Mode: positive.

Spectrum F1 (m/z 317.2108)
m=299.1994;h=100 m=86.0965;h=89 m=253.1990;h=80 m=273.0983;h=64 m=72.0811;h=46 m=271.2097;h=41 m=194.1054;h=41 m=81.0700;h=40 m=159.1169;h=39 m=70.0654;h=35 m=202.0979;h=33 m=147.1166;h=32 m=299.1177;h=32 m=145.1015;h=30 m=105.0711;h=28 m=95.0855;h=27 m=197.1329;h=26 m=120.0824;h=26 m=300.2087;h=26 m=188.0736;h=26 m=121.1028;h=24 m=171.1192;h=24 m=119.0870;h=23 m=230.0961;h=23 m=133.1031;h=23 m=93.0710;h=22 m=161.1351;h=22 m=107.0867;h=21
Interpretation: Mass differences fit H2O to 299.1994. Small ions: 159.1169 C12H15+, 147.1166 C11H15+, 145.1015 C11H13+, 107.0867 C8H11+, 105.0711 C8H9+, 95.0855 C7H11+, 93.0710 C7H9+, 86.0965 C5H12N+, 81.0700 C6H9+, 72.0811 C4H10N+, 70.0654 C4H8N+. Possible markers: 86.0965 (leucine or isoleucine immonium), 70.0654 (proline immonium). Formula: undetermined. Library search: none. Elutes at 151 s.

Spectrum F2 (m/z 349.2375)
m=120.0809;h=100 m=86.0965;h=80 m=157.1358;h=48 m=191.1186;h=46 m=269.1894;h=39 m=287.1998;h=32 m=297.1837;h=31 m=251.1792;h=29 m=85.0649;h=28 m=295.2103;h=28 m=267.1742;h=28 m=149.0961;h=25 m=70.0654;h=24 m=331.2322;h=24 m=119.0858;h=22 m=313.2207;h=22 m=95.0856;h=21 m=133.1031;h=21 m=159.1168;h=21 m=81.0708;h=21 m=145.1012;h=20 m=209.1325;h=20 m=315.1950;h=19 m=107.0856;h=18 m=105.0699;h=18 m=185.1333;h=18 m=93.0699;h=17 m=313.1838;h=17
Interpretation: Small ions: 159.1168 C12H15+, 145.1012 C11H13+, 120.0809 C8H10N+, 119.0858 C9H11+, 107.0856 C8H11+, 105.0699 C8H9+, 95.0856 C7H11+, 93.0699 C7H9+, 86.0965 C5H12N+, 81.0708 C6H9+, 70.0654 C4H8N+. Possible markers: 120.0809 (phenylalanine immonium), 86.0965 (leucine or isoleucine immonium), 70.0654 (proline immonium). Formula: undetermined. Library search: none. Elutes at 151 s.

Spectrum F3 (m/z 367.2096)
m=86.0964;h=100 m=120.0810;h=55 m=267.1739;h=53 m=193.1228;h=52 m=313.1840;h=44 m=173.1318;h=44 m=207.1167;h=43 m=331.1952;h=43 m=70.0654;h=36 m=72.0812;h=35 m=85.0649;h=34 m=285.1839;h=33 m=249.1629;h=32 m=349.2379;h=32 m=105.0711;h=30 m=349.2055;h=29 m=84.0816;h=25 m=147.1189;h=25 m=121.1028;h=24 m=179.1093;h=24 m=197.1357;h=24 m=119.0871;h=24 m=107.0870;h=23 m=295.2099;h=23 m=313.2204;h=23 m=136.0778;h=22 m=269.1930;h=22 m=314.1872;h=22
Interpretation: Small ions: 120.0810 C8H10N+, 105.0711 C8H9+, 86.0964 C5H12N+, 84.0816 C5H10N+, 72.0812 C4H10N+, 70.0654 C4H8N+. Possible markers: 120.0810 (phenylalanine immonium), 86.0964 (leucine or isoleucine immonium), 84.0816 (lysine or pipecolate immonium). Formula: undetermined. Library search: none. Elutes at 151 s.

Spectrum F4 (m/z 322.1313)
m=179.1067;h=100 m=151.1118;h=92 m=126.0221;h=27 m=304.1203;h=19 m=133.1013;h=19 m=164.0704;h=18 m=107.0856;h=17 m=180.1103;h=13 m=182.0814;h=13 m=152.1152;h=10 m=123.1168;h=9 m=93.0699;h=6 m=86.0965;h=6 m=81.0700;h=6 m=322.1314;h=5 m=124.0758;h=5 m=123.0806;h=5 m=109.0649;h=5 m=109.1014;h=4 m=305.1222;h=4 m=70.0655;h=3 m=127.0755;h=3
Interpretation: Best ion formula, uncertain: C13H24NO6S+. Elutes at 152 s.
Fragment ions: 81.0700 = C6H9+; 86.0965 = C5H12N+; 93.0699 = C7H9+; 107.0856 = C8H11+; 109.0649 = C7H9O+; 109.1014 = C8H13+; 123.0806 = C8H11O+ (loss of C5H13NO5S); 123.1168 = C9H15+ (loss of C4H9NO6S); 124.0758 = C7H10NO+ (loss of C6H14O5S); 126.0221 = C2H8NO3S+ (loss of C11H16O3); 133.1013 = C10H13+ (loss of C3H11NO6S); 151.1118 = C10H15O+ (loss of C3H9NO5S); 164.0704 = C9H10NO2+ (loss of C4H14O4S); 179.1067 = C11H15O2+ (loss of C2H9NO4S); 182.0814 = C9H12NO3+ (loss of C4H12O3S); 304.1203 = C13H22NO5S+ (loss of H2O); 322.1314 = precursor

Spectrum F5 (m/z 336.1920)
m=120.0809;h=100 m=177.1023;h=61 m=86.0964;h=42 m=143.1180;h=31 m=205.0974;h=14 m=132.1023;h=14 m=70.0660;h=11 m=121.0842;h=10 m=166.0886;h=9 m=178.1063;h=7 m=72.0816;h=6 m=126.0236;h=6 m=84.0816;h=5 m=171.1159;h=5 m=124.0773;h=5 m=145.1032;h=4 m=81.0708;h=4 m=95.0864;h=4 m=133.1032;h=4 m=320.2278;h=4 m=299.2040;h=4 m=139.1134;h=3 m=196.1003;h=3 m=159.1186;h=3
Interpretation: Tentatively Gly-Leu-Phe, CC(C)CC(NC(=O)CN)C(=O)NC(Cc1ccccc1)C(=O)O or a related isomer (C17H25N3O4, [M+H]+). Elutes at 152 s.
Possible structures for C17H25N3O4 [M+H]+ (probability): 0.29 Gly-Leu-Phe, CC(C)CC(NC(=O)CN)C(=O)NC(Cc1ccccc1)C(=O)O; 0.05 Gly-Phe-Leu, CC(C)CC(NC(=O)C(Cc1ccccc1)NC(=O)CN)C(=O)O; 0.05 Gly-Phe-Ile, CCC(C)C(NC(=O)C(Cc1ccccc1)NC(=O)CN)C(=O)O; 0.05 Gly-Ile-Phe, CCC(C)C(NC(=O)CN)C(=O)NC(Cc1ccccc1)C(=O)O; 0.56 none of these
Fragment ions: 70.0660 = C4H8N+; 72.0816 = C4H10N+; 81.0708 = C6H9+; 84.0816 = C5H10N+; 86.0964 = C5H12N+; 120.0809 = C8H10N+; 132.1023 = C6H14NO2+; 143.1180 = C7H15N2O+ (loss of C10H11NO3); 171.1159 = C13H15+ (loss of C4H11N3O4); 177.1023 = C10H13N2O+ (loss of C7H13NO3); 205.0974 = C11H13N2O2+ (loss of C6H13NO2)

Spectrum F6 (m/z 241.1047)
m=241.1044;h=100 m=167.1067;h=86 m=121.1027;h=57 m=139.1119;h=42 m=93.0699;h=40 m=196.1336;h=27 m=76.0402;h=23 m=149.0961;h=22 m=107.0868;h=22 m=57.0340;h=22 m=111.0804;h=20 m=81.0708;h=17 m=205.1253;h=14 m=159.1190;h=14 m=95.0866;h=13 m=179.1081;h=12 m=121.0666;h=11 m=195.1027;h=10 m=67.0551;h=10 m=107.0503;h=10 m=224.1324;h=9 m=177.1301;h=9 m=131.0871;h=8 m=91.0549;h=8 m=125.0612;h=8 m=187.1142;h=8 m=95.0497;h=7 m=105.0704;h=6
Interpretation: Best ion formula, uncertain: C10H18NaO5+. Elutes at 153 s.
Fragment ions: 57.0340 = C3H5O+ (loss of C7H13NaO4); 67.0551 = C5H7+ (loss of C5H11NaO5); 81.0708 = C6H9+ (loss of C4H9NaO5); 91.0549 = C7H7+ (loss of C3H11NaO5); 93.0699 = C7H9+ (loss of C3H9NaO5); 95.0497 = C6H7O+ (loss of C4H11NaO4); 95.0866 = C7H11+ (loss of C3H7NaO5); 105.0704 = C8H9+ (loss of C2H9NaO5); 107.0503 = C7H7O+ (loss of C3H11NaO4); 107.0868 = C8H11+ (loss of C2H7NaO5); 111.0804 = C7H11O+ (loss of C3H7NaO4); 139.1119 = C9H15O+ (loss of CH3NaO4); 149.0961 = C10H13O+ (loss of H5NaO4); 167.1067 = C10H15O2+ (loss of H3NaO3); 241.1044 = precursor

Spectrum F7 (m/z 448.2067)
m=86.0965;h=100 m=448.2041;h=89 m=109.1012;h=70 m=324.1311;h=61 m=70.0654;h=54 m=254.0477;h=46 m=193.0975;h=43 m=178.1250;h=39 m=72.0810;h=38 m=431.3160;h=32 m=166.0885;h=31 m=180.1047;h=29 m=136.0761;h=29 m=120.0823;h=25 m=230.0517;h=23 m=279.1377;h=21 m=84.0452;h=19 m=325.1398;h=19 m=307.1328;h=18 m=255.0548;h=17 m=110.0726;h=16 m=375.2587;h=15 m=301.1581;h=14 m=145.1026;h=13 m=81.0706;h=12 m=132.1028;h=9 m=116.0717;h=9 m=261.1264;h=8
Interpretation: Small ions: 132.1028 C6H14NO2+, 116.0717 C5H10NO2+, 109.1012 C8H13+, 86.0965 C5H12N+, 84.0452 C4H6NO+, 81.0706 C6H9+, 72.0810 C4H10N+, 70.0654 C4H8N+. Possible markers: 86.0965 (leucine or isoleucine immonium), 84.0452 (glutamate or glutamine fragment), 70.0654 (proline immonium). Formula: undetermined. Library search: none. Elutes at 153 s.

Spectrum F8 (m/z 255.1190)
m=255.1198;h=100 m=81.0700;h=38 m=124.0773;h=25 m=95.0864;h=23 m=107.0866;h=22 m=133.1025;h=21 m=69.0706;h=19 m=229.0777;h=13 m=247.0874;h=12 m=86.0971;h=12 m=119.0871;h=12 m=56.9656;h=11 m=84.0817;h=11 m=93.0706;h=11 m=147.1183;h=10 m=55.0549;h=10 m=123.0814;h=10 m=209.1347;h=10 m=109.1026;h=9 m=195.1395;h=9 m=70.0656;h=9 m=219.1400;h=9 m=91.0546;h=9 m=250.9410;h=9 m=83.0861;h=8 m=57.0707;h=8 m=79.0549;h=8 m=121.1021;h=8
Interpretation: Small ions: 133.1025 C10H13+, 123.0814 C8H11O+, 121.1021 C9H13+, 107.0866 C8H11+, 95.0864 C7H11+, 93.0706 C7H9+, 91.0546 C7H7+, 84.0817 C5H10N+, 83.0861 C6H11+, 81.0700 C6H9+, 79.0549 C6H7+, 69.0706 C5H9+, 57.0707 C4H9+, 55.0549 C4H7+. Possible markers: 91.0546 (benzyl or tropylium), 84.0817 (lysine or pipecolate immonium). Formula: undetermined. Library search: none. Elutes at 153 s.

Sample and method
Sample origin: Mus musculus
Instrument: Q-Exactive
Preparation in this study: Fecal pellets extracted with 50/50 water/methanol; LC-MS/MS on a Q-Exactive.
Run details: time: collection 5; dose: 4 weeks; medium: high-fat diet; genotype: LDLR knockout; cage: 12; setting: On counter; latitude and longitude as deposited: 32.84 N, 117.26 W; extract: 50/50 water/methanol; treatment: room air control; material: feces
Project: Mouse Fecal Metabolites
